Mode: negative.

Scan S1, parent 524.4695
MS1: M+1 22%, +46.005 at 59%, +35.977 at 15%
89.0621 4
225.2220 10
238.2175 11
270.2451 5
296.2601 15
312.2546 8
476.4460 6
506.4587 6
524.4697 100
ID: A weak lead: Cer 32:1;O3, C32H63NO4, [M-H]-. Confidence 0.67. It comes off at 534 s. CE 25.
Fragment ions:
238.2175 = C15H28NO-
270.2451 = C16H32NO2-
296.2601 = C18H34NO2-
312.2546 = C18H34NO3-
506.4587 = C32H60NO3-
524.4697 = precursor

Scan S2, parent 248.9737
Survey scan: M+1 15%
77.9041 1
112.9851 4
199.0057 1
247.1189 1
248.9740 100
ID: Reads as inorganic or metal-containing ion. Confidence 0.65. It comes off at 539 s. CE 25.

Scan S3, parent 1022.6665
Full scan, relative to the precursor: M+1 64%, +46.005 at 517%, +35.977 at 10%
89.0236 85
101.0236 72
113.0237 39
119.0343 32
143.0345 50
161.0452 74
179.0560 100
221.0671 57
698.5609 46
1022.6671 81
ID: [M-H]- of C52H97NO18; a weak lead is iGb3Cer d18:1/16:0, CCCCCCCCCCCCCC=CC(O)C(COC1OC(CO)C(OC2OC(CO)C(O)C(OC3OC(CO)C(O)C(O)C3O)C2O)C(O)C1O)NC(=O)CCCCCCCCCCCCCCC or something close to it. Class: Sphingolipids. Confidence 0.53. It comes off at 536 s. CE 25.
Fragment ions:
143.0345 = C6H7O4-
161.0452 = C6H9O5-
179.0560 = C6H11O6-
221.0671 = C8H13O7-
698.5609 = C40H76NO8-
1022.6671 = precursor

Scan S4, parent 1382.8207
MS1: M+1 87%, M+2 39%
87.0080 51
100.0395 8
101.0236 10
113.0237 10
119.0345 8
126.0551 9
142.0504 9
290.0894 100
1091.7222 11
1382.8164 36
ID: C67H120N3O26-; most likely C67H121N3O26 as [M-H]-. No structure assigned. Class: Sphingolipids. Confidence 0.97. It comes off at 532 s. CE 25.
Possible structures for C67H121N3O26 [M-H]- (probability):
GM2 d18:1/18:0, CCCCCCCCCCCCCC=CC(O)C(COC1OC(CO)C(OC2OC(CO)C(OC3OC(CO)C(O)C(O)C3NC(C)=O)C(OC3(C(=O)O)CC(O)C(NC(C)=O)C(C(O)C(O)CO)O3)C2O)C(O)C1O)NC(=O)CCCCCCCCCCCCCCCCC (30%)
GM2 d20:1/16:0, CCCCCCCCCCCCCCCC=CC(O)C(COC1OC(CO)C(OC2OC(CO)C(OC3OC(CO)C(O)C(O)C3NC(C)=O)C(OC3(C(=O)O)CC(O)C(NC(C)=O)C(C(O)C(O)CO)O3)C2O)C(O)C1O)NC(=O)CCCCCCCCCCCCCCC (22%)
other (48%)
Fragment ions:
119.0345 = C4H7O4-
290.0894 = C11H16NO8-
1382.8164 = precursor

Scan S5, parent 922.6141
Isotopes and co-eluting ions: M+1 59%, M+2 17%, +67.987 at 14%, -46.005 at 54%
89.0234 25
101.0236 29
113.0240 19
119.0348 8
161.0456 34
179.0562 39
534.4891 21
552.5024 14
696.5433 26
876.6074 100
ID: Tentative composition C47H88NO16-. Confidence 0.57. It comes off at 539 s. CE 25.
Fragment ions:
113.0240 = C5H5O3-
119.0348 = C4H7O4-
161.0456 = C6H9O5-
179.0562 = C6H11O6-
552.5024 = C34H66NO4-
696.5433 = C40H74NO8-
876.6074 = C46H86NO14-

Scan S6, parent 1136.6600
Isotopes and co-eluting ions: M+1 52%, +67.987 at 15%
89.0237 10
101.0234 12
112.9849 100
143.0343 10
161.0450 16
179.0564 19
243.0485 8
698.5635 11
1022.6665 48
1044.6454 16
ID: The ion is C54H97F3NO20-. Another ion of the same compound would help confirm this. It comes off at 536 s. CE 25.

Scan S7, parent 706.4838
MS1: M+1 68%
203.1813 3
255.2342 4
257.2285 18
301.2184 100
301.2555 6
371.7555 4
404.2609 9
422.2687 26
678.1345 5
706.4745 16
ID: Tentative composition C40H69NO7P-. It comes off at 533 s. CE 25.
Fragment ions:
255.2342 = C16H31O2-
257.2285 = C19H29-
301.2184 = C20H29O2-
301.2555 = C21H33O-
422.2687 = C20H41NO6P-

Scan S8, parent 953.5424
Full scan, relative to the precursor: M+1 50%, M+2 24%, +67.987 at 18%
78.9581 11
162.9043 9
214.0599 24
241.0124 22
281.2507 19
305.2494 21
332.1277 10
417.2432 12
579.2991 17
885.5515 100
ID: A weak lead: PI 38:4, C47H83O13P, [M-H+HCOONa]-. Another ion of the same compound would help confirm this. Confidence 0.54. It comes off at 534 s. CE 25.
Fragment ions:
305.2494 = C20H33O2-

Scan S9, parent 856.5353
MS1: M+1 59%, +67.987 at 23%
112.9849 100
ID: Tentative composition C43H80NNaO12P-. Another ion of the same compound would help confirm this. It comes off at 533 s. CE 25.

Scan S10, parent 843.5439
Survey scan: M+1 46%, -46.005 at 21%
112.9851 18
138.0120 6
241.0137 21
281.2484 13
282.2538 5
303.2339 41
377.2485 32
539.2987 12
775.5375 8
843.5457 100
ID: The ion is C45H80O12P-. It comes off at 531 s. CE 25.

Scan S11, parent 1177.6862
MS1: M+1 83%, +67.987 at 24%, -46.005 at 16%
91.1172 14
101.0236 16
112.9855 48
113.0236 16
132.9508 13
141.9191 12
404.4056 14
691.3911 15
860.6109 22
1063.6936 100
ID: Tentative composition C56H102N2NaO22-. Another ion of the same compound would help confirm this. Confidence 0.82. It comes off at 531 s. CE 25.
Fragment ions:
112.9855 = C2H2NaO4-

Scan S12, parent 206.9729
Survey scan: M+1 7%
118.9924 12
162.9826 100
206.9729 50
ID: Reads as inorganic or metal-containing ion. Confidence 0.80. It comes off at 537 s. CE 25.

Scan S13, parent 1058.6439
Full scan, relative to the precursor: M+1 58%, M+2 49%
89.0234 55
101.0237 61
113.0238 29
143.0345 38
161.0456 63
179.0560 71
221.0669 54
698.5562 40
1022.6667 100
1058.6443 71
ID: C52H97ClNO18-; most likely C52H97NO18 as [M+Cl]-. No structure assigned. Class: Sphingolipids. Confidence 0.91. It comes off at 536 s. CE 25.
Possible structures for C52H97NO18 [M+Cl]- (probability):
CCCCCCCCCCCCCC=CC(O)C(COC1OC(CO)C(OC2OC(CO)C(OC3OC(CO)C(O)C(O)C3O)C(O)C2O)C(O)C1O)NC(=O)CCCCCCCCCCCCCCC (22%)
CCCCCCCCCCCCCC=CC(O)C(COC1OC(COC2OC(COC3OC(CO)C(O)C(O)C3O)C(O)C(O)C2O)C(O)C(O)C1O)NC(=O)CCCCCCCCCCCCCCC (11%)
iGb3Cer d18:0/16:1, CCCCCCCCCC=CCCCCC(=O)NC(COC1OC(CO)C(OC2OC(CO)C(O)C(OC3OC(CO)C(O)C(O)C3O)C2O)C(O)C1O)C(O)CCCCCCCCCCCCCCC (4%)
CCCCCCCCCCCCC=CC(O)C(COC1OC(CO)C(OC2OC(CO)C(OC3OC(CO)C(O)C(O)C3O)C(O)C2O)C(O)C1O)NC(=O)CCCCCCCCCCCCCCCC (4%)
CCCCCCCCCCCCCCCC=CC(O)C(COC1OC(CO)C(OC2OC(CO)C(OC3OC(CO)C(O)C(O)C3O)C(O)C2O)C(O)C1O)NC(=O)CCCCCCCCCCCCC (3%)
other (56%)
Fragment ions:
143.0345 = C6H7O4-
161.0456 = C6H9O5-
179.0560 = C6H11O6-
221.0669 = C8H13O7-
1022.6667 = C52H96NO18-
1058.6443 = precursor

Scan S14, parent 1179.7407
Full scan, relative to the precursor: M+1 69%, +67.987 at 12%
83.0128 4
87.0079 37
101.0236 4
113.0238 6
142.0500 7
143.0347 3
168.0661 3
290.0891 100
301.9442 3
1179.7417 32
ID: C59H107N2O21-; most likely C59H108N2O21 as [M-H]-. No structure assigned. Class: Sphingolipids. Confidence 0.92. It comes off at 539 s. CE 25.
Possible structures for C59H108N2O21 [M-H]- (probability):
GM3 d18:1/18:0, CCCCCCCCCCCCCC=CC(O)C(COC1OC(CO)C(OC2OC(CO)C(O)C(OC3(C(=O)O)CC(O)C(NC(C)=O)C(C(O)C(O)CO)O3)C2O)C(O)C1O)NC(=O)CCCCCCCCCCCCCCCCC (27%)
GM3 d20:1/16:0, CCCCCCCCCCCCCCCC=CC(O)C(COC1OC(CO)C(OC2OC(CO)C(O)C(OC3(C(=O)O)CC(O)C(NC(C)=O)C(C(O)C(O)CO)O3)C2O)C(O)C1O)NC(=O)CCCCCCCCCCCCCCC (13%)
CCCCCCCCCCCCCCCCC=CC(O)C(COC1OC(CO)C(OC2OC(CO)C(O)C(OC3(C(=O)O)CC(O)C(NC(C)=O)C(C(O)C(O)CO)O3)C2O)C(O)C1O)NC(=O)CCCCCCCCCCCCCC (4%)
CCCCCCCCCCCCCCCCCC=CC(O)C(COC1OC(CO)C(OC2OC(CO)C(O)C(OC3(C(=O)O)CC(O)C(NC(C)=O)C(C(O)C(O)CO)O3)C2O)C(O)C1O)NC(=O)CCCCCCCCCCCCC (4%)
CCCCCCCCCCC=CC(O)C(COC1OC(CO)C(OC2OC(CO)C(O)C(OC3(C(=O)O)CC(O)C(NC(C)=O)C(C(O)C(O)CO)O3)C2O)C(O)C1O)NC(=O)CCCCCCCCCCCCCCCCCCCC (3%)
other (49%)
Fragment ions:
113.0238 = C5H5O3-
290.0891 = C11H16NO8-
1179.7417 = precursor

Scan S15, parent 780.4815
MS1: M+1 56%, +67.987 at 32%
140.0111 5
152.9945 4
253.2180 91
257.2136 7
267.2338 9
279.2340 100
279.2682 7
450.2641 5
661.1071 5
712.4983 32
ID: Likely the lipid PS 34:2 (C40H74NO10P, [M+Na-2H]-). Another ion of the same compound would help confirm this. Confidence 0.83. It comes off at 532 s. CE 25.
Fragment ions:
152.9945 = CH7NaO5P-
253.2180 = C16H29O2-
257.2136 = C15H29O3-
267.2338 = C17H31O2-
279.2340 = C18H31O2-
279.2682 = C17H36NaO-
450.2641 = C21H41NO7P-

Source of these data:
Organism or sample type: Homo sapiens
MS platform: ABI Sciex 6600 TripleTOF
Preparation in this study: Cells washed with PBS, extracted with cold methanol/acetonitrile (1:1), dried, redissolved in acetonitrile/water; HILIC (BEH Amide) with ammonium acetate/hydroxide and acetonitrile gradient; AB Sciex 6600 TripleTOF, positive and negative modes.
Sample: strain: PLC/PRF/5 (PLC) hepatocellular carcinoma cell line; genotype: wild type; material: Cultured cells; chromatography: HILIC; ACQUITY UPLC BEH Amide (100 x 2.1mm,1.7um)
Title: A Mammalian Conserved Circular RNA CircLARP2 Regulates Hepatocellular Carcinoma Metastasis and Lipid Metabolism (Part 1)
